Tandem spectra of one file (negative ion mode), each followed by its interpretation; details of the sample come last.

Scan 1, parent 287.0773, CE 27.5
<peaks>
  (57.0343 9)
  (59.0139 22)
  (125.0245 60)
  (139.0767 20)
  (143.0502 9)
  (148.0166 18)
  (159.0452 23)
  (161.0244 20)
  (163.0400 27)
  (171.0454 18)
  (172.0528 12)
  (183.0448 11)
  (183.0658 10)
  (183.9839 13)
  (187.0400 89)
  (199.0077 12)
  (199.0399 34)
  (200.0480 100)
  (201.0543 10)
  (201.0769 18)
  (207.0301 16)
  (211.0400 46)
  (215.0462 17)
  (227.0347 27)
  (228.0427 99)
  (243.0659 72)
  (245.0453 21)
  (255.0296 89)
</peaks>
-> Ion formula probably C12H15O8-.

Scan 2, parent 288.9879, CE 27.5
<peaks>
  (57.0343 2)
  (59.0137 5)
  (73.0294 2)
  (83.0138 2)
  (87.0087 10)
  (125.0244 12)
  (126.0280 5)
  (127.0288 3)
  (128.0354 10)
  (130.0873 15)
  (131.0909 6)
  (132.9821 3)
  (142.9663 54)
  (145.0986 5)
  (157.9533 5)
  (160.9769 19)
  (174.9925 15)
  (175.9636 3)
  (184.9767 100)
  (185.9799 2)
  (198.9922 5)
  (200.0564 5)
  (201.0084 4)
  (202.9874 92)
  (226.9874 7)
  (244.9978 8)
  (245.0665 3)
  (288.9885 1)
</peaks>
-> Losses from the precursor: C3H2O3 to 202.9874. Small ions: 125.0244 C6H5O3-, 87.0087 C3H3O3-, 59.0137 C2H3O2-.

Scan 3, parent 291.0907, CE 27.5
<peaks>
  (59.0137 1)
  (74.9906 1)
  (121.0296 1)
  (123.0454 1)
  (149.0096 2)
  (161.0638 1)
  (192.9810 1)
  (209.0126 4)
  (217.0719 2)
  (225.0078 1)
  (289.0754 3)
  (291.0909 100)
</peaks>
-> Ranked ion formulas (unconfirmed): C12H19O6S- (score 0.56, explains 94%). The first would be C12H20O6S as [M-H]-. Under C12H19O6S-: fragments: 217.0719 C9H13O6-, 209.0126 C6H9O6S-, 192.9810 C5H5O6S-, 161.0638 C7H13O2S-, 149.0096 C4H5O6-, 123.0454 C7H7O2-, 121.0296 C7H5O2-, 74.9906 C2H3OS-, 59.0137 C2H3O2-.

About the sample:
Species named by the depositors: Ardisia japonica
MS platform: Q Exactive
Title: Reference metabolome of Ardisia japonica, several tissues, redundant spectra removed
